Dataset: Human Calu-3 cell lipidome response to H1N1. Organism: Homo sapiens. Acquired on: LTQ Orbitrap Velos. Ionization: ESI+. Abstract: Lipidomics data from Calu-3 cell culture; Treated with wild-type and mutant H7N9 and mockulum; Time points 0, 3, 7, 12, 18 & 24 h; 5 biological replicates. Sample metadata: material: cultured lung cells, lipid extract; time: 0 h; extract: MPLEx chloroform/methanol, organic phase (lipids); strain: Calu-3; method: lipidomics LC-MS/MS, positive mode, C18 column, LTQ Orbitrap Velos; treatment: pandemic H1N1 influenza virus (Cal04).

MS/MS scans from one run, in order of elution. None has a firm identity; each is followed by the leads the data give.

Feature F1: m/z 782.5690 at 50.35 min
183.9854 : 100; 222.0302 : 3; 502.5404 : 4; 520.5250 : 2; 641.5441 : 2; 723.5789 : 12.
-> Ion formula probably C44H81NO8P+. Much of the strong signal is not assigned to this ion.

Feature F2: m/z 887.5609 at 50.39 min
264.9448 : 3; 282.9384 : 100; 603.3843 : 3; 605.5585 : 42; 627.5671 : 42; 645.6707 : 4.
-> Ion formula probably C47H84O13P+. This scan alone may not settle the call. Much of the strong signal is not assigned to this ion.

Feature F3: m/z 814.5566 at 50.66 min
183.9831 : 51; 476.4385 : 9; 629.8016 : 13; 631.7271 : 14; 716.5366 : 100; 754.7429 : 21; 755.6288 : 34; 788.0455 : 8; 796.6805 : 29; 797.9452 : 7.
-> A weak lead: PS 36:0, C42H82NO10P, [M+Na]+.

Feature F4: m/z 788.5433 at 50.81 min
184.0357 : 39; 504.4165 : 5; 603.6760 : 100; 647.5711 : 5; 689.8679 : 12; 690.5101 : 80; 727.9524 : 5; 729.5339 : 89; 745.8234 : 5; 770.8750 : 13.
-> Ion formula probably C42H79NO10P+. This scan alone may not settle the call.

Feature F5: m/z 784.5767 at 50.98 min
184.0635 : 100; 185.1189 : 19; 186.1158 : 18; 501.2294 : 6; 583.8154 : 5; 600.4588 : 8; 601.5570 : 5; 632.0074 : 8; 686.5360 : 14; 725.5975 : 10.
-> Ion formula probably C44H81NO8P+. The selected precursor is its M+2 isotope peak.

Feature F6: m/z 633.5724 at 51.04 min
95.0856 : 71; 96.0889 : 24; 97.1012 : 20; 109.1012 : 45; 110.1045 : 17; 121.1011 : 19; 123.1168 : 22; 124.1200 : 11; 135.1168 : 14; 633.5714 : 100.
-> By mass alone: 135.1168 C10H15+, 123.1168 C9H15+, 121.1011 C9H13+, 109.1012 C8H13+, 97.1012 C7H13+, 95.0856 C7H11+. No confident formula. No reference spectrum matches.

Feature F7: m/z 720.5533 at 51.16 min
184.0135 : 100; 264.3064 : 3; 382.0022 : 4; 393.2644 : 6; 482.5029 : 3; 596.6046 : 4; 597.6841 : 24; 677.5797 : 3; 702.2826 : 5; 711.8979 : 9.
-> Ion formula probably C39H79NO8P+. (p = 0.55)

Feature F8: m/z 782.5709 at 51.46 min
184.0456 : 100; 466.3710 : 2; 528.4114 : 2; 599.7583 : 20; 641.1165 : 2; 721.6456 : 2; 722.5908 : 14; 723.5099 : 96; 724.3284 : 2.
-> Ion formula probably C44H81NO8P+. Much of the strong signal is not assigned to this ion.

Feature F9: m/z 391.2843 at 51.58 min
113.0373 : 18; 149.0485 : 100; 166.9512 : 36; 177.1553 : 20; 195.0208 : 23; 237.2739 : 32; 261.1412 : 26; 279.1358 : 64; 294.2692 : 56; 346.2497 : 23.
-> Ion formula probably C24H39O4+. This scan alone may not settle the call. Much of the strong signal is not assigned to this ion.

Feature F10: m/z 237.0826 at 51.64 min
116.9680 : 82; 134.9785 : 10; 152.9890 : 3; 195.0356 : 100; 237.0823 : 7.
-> Reads as calcium adduct ion (CaC8H21O3S+). (p = 0.93)

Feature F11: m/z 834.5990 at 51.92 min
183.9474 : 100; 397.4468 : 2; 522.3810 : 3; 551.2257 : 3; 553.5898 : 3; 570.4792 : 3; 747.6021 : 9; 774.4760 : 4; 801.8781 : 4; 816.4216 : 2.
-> Ion formula probably C48H85NO8P+. This scan alone may not settle the call. Much of the strong signal is not assigned to this ion.

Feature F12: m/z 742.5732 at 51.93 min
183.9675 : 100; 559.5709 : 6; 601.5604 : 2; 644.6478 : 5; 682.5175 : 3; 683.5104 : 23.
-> Ion formula probably C42H81NO7P+. This scan alone may not settle the call. Much of the strong signal is not assigned to this ion.

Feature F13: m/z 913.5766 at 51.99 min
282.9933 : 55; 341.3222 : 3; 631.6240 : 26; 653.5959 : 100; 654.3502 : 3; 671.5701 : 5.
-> Ion C47H87NaO13P+, likely [M+Na]+ of C47H87O13P; structure open. This scan alone may not settle the call. (p = 0.75)

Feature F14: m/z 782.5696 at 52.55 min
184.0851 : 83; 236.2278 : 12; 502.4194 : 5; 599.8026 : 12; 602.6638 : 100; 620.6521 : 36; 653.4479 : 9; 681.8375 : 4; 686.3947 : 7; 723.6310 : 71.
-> Ion formula probably C44H81NO8P+. Much of the strong signal is not assigned to this ion.

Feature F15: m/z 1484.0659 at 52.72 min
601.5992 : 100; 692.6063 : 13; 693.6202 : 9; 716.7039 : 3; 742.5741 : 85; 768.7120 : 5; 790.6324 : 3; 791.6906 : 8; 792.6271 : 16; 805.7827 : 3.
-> Ion formula probably C82H153N2O16P2+. Another ion of the same compound would help confirm this. Much of the strong signal is not assigned to this ion.

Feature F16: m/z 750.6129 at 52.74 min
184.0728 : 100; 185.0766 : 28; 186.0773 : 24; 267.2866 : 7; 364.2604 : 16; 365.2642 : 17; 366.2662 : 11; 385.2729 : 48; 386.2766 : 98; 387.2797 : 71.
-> No confident formula. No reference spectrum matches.

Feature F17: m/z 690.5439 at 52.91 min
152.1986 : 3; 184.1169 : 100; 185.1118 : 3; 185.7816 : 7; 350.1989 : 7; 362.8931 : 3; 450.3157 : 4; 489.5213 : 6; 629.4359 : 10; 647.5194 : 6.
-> Ion formula probably C38H77NO7P+. This scan alone may not settle the call. Much of the strong signal is not assigned to this ion.

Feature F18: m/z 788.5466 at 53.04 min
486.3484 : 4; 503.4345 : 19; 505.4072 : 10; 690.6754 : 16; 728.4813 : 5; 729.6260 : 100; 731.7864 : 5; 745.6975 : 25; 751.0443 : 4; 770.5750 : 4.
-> Ion formula probably C42H79NO10P+. This scan alone may not settle the call. Much of the strong signal is not assigned to this ion.

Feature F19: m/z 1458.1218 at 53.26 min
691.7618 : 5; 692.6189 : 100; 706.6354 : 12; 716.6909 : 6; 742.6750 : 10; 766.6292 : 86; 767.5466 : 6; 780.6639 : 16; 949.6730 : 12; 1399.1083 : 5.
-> Ion formula probably C80H160N2NaO14P2+. Another ion of the same compound would help confirm this. Much of the strong signal is not assigned to this ion.

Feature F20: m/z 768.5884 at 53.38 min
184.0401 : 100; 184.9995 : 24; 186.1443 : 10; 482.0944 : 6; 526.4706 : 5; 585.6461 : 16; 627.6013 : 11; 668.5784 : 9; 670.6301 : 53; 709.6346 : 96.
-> Ion formula probably C44H83NO7P+. This scan alone may not settle the call.

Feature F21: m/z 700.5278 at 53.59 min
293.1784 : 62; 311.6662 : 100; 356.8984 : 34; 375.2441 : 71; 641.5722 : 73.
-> Ion formula probably C39H75NO7P+.

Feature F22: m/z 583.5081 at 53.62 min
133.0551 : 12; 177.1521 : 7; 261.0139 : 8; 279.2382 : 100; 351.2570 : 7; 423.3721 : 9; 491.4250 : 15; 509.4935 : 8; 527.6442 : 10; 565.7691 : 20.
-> No confident formula. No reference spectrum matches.

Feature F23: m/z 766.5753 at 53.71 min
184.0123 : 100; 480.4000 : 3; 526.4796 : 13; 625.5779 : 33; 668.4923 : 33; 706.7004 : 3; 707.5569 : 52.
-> Ion formula probably C44H81NO7P+. (p = 0.59)

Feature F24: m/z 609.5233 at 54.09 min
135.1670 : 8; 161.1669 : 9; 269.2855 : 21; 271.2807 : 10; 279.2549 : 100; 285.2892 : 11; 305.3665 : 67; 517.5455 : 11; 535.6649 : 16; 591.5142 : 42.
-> Mass differences fit H2O to 591.5142. No confident formula. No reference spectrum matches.

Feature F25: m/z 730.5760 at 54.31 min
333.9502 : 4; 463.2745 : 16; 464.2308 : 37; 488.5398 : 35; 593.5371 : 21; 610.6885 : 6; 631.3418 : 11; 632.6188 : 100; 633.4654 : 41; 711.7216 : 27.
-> Ion formula probably C41H81NO7P+. This scan alone may not settle the call. Much of the strong signal is not assigned to this ion.

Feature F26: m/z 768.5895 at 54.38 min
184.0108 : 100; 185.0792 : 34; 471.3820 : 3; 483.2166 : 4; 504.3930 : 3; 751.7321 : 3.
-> Ion formula probably C44H83NO7P+. Much of the strong signal is not assigned to this ion.

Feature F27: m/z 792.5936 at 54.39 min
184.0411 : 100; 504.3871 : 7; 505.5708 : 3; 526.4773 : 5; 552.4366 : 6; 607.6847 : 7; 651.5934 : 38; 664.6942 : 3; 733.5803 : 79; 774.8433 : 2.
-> Ion formula probably C46H83NO7P+. This scan alone may not settle the call.

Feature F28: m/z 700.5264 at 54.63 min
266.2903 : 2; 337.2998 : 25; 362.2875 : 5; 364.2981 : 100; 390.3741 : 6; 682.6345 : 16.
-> Ion formula C39H75NO7P+; adduct and structure open. Likely class: Glycerophospholipids. This scan alone may not settle the call. (p = 0.94)

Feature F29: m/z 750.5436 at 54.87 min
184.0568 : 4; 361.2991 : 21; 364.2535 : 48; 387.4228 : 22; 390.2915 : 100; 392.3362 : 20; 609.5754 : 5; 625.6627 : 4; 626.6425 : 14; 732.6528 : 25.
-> Ion formula probably C43H77NO7P+. Likely class: Glycerophospholipids. (p = 0.76)

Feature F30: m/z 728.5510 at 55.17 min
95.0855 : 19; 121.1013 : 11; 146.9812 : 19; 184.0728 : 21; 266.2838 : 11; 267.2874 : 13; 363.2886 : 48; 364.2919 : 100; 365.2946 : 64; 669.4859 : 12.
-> By mass alone: 121.1013 C9H13+, 95.0855 C7H11+. No confident formula. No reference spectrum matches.
